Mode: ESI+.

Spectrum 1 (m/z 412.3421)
227.1276	100
121.0650	22	C8H9O+
89.0604	18
165.0912	17	C10H13O2+
71.0863	16	C5H11+
57.0708	15	C4H9+
133.0860	12
85.1016	12	C6H13+
366.3751	10
99.1173	6	C7H15+
325.6615	6
368.8279	6
325.3799	5
70.9808	5
339.1353	5
226.8299	5
92.8591	5
50.0103	4
Call: Likely formula C24H42O4 ([M+NH4]+, ion C24H46NO4+). A better scan would help confirm this. Retention time: 9.2 min.
Ranked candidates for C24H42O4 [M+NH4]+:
- 2-[2-(2-dodecoxyethoxy)ethoxy]ethoxybenzene, CCCCCCCCCCCCOCCOCCOCCOc1ccccc1 (0.11)
- 2-[2-[2-(4-dodecylphenoxy)ethoxy]ethoxy]ethanol, CCCCCCCCCCCCc1ccc(OCCOCCOCCO)cc1 (0.03)
- something else (0.86)

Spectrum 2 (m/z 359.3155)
341.3050	100
57.0707	41	C4H9+
71.0863	37	C5H11+
267.2686	37	C18H35O+ (loss of C3H8O3)
95.0861	33	C7H11+
85.1018	27	C6H13+
81.0704	20	C6H9+
109.1014	19	C8H13+
97.1013	19	C7H13+
111.1170	14	C8H15+
83.0861	13	C6H11+
123.1170	12	C9H15+
285.2774	8
67.0551	7	C5H7+
137.1324	6	C10H17+
249.2580	4	C18H33+
75.0449	4	C3H7O2+
69.0706	4
Call: Probably MG 18:0, C21H42O4, as [M+H]+. Retention time: 9.2 min.

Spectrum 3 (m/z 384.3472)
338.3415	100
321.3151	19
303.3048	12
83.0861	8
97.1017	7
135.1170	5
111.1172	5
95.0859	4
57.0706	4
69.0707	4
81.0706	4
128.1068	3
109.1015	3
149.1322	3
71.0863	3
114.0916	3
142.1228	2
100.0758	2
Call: Composition C23H46NO3+; not identified further. Retention time: 9.2 min.

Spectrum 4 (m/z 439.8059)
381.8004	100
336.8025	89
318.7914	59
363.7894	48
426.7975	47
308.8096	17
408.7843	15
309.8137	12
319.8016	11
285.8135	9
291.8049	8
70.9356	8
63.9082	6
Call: Likely inorganic or metal-containing ion. Retention time: 9.3 min.

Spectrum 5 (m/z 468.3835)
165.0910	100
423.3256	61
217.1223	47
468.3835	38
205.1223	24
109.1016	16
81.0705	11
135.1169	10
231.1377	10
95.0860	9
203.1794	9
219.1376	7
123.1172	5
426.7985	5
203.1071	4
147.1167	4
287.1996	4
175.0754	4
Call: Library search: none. Formula: undetermined. Low-mass fragments fit 123.1172 C9H15+, 109.1016 C8H13+, 95.0860 C7H11+, 81.0705 C6H9+. Retention time: 9.3 min.

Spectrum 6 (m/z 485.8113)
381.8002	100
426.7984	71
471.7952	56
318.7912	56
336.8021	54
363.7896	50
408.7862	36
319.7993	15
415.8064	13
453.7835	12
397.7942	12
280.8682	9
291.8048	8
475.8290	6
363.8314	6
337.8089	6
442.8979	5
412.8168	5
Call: Likely inorganic or metal-containing ion. Retention time: 9.4 min.

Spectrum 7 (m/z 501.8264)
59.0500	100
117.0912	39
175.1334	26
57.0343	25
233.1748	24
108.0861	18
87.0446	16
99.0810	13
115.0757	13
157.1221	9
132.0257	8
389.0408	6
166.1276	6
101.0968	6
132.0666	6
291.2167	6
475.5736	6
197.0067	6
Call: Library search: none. Formula: undetermined. Low-mass fragments fit 132.0666 C5H10NO3+, 117.0912 C6H13O2+, 115.0757 C6H11O2+, 101.0968 C6H13O+, 99.0810 C6H11O+, 87.0446 C4H7O2+, 59.0500 C3H7O+, 57.0343 C3H5O+. Retention time: 9.4 min.

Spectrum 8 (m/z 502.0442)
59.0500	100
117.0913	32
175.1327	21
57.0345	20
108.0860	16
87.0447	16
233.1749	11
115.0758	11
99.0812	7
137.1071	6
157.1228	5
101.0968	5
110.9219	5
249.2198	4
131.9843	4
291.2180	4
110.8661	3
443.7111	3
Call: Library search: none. Formula: undetermined. Low-mass fragments fit 117.0913 C6H13O2+, 115.0758 C6H11O2+, 99.0812 C6H11O+, 87.0447 C4H7O2+. Retention time: 9.5 min.

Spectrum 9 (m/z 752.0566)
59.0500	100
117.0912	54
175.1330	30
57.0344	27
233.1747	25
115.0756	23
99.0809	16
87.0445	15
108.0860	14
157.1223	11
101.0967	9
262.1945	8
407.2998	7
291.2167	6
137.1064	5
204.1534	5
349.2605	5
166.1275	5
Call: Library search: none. Formula: undetermined. Low-mass fragments fit 117.0912 C6H13O2+, 115.0756 C6H11O2+, 101.0967 C6H13O+, 99.0809 C6H11O+, 87.0445 C4H7O2+, 59.0500 C3H7O+. Retention time: 9.6 min.

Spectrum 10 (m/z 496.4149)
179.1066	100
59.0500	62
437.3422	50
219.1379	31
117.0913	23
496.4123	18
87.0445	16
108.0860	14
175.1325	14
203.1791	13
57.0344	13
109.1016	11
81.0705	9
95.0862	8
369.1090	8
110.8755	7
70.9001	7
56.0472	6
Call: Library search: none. Formula: undetermined. Neutral losses: C3H9N to 437.3422. Low-mass fragments fit 117.0913 C6H13O2+, 109.1016 C8H13+, 95.0862 C7H11+, 87.0445 C4H7O2+, 81.0705 C6H9+. Retention time: 9.6 min.

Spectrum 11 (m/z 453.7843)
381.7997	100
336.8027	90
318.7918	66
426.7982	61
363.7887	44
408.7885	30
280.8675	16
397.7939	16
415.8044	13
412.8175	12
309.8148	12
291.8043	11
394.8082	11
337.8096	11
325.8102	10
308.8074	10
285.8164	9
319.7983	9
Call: Likely inorganic or metal-containing ion. Retention time: 9.6 min.

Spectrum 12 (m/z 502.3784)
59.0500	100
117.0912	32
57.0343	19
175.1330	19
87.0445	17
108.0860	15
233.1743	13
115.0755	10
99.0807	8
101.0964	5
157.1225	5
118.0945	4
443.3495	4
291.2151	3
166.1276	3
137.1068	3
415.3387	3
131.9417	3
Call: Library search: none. Formula: undetermined. Low-mass fragments fit 117.0912 C6H13O2+, 115.0755 C6H11O2+, 101.0964 C6H13O+, 99.0807 C6H11O+, 87.0445 C4H7O2+. Retention time: 9.6 min.

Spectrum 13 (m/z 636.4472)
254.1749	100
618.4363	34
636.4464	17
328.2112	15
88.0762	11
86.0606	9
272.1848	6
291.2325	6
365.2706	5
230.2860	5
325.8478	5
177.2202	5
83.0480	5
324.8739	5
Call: Best ion formula, uncertain: C36H62NO8+. Retention time: 9.7 min.

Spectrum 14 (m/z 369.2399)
71.0863	100	C5H11+
57.0707	86	C4H9+
85.1017	47	C6H13+
95.0860	44	C7H11+
83.0860	32	C6H11+
97.1016	27	C7H13+
109.1015	23	C8H13+
81.0704	23	C6H9+
111.9364	21
105.0725	19
61.0896	18
71.9715	17
53.9808	16
Call: Best ion formula, uncertain: C22H34NaO3+. Retention time: 9.7 min.

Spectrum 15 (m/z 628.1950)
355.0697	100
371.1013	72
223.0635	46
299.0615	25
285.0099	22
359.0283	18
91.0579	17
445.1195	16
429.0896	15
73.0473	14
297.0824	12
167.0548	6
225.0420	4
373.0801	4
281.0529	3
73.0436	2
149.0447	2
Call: Likely siloxane background ion. Retention time: 9.7 min.

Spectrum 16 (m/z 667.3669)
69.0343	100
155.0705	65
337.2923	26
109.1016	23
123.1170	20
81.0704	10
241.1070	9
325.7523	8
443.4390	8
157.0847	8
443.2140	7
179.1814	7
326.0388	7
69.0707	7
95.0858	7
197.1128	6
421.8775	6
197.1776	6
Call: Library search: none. Formula: undetermined. Low-mass fragments fit 155.0705 C8H11O3+, 123.1170 C9H15+, 109.1016 C8H13+, 95.0858 C7H11+, 81.0704 C6H9+, 69.0707 C5H9+, 69.0343 C4H5O+. Retention time: 9.8 min.

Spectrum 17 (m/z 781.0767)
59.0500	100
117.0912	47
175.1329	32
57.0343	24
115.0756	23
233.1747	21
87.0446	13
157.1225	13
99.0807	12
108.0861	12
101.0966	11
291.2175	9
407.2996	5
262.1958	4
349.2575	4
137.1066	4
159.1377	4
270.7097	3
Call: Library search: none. Formula: undetermined. Low-mass fragments fit 117.0912 C6H13O2+, 115.0756 C6H11O2+, 101.0966 C6H13O+, 99.0807 C6H11O+, 87.0446 C4H7O2+, 59.0500 C3H7O+, 57.0343 C3H5O+. Retention time: 9.8 min.

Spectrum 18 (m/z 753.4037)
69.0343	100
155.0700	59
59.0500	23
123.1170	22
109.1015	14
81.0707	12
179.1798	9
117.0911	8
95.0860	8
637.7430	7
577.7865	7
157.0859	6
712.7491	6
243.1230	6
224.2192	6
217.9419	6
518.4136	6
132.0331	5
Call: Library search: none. Formula: undetermined. Low-mass fragments fit 123.1170 C9H15+, 117.0911 C6H13O2+, 109.1015 C8H13+, 95.0860 C7H11+, 81.0707 C6H9+, 69.0343 C4H5O+. Retention time: 10.0 min.

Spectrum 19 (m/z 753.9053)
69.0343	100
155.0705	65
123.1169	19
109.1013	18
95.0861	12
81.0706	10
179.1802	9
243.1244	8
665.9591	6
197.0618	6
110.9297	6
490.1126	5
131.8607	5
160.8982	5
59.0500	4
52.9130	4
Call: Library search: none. Formula: undetermined. Low-mass fragments fit 123.1169 C9H15+, 109.1013 C8H13+, 95.0861 C7H11+, 81.0706 C6H9+, 69.0343 C4H5O+. Retention time: 10.0 min.

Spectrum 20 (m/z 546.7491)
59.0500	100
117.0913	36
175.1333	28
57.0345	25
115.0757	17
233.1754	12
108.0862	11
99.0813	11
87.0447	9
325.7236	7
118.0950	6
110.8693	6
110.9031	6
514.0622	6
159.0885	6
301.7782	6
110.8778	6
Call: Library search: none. Formula: undetermined. Low-mass fragments fit 117.0913 C6H13O2+, 115.0757 C6H11O2+, 99.0813 C6H11O+, 87.0447 C4H7O2+. Retention time: 10.0 min.

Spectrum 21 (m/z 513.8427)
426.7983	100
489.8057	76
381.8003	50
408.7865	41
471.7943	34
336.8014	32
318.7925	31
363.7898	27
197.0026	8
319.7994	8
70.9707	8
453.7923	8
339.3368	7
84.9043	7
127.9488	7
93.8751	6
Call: Likely inorganic or metal-containing ion. Retention time: 10.1 min.

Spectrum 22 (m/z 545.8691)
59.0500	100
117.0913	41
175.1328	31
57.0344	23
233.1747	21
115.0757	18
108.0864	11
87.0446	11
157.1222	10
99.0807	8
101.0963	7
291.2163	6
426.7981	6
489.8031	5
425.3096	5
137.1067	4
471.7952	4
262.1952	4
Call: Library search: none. Formula: undetermined. Low-mass fragments fit 117.0913 C6H13O2+, 115.0757 C6H11O2+, 101.0963 C6H13O+, 99.0807 C6H11O+, 87.0446 C4H7O2+. Retention time: 10.2 min.

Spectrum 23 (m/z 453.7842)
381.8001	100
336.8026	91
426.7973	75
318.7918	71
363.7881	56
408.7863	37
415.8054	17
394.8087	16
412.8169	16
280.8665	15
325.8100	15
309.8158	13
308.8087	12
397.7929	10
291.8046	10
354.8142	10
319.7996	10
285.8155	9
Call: Likely inorganic or metal-containing ion. Retention time: 10.2 min.

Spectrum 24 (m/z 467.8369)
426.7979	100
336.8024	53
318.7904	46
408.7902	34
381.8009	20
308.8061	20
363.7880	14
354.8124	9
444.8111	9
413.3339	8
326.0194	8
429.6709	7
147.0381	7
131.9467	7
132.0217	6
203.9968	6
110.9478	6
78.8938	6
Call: Likely inorganic or metal-containing ion. Retention time: 10.2 min.

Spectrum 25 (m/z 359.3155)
341.3048	100
57.0708	41	C4H9+
267.2679	37
71.0863	37	C5H11+
95.0860	32	C7H11+
85.1017	28	C6H13+
97.1018	20	C7H13+
83.0860	20	C6H11+
109.1017	19	C8H13+
81.0707	18	C6H9+
123.1170	14	C9H15+
111.1172	12	C8H15+
67.0551	8	C5H7+
137.1326	8	C10H17+
285.2789	7
69.0705	6	C5H9+
99.1172	5	C7H15+
151.1493	5	C11H19+
Call: Probably MG 18:0, C21H42O4, as [M+H]+. Retention time: 10.2 min.

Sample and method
Organism or sample type: Natronolimnobius innermongolicus
Acquired on: Q Exactive
This injection: strain: JCM 12255; material: archaeal cells, intact polar lipids
Dataset: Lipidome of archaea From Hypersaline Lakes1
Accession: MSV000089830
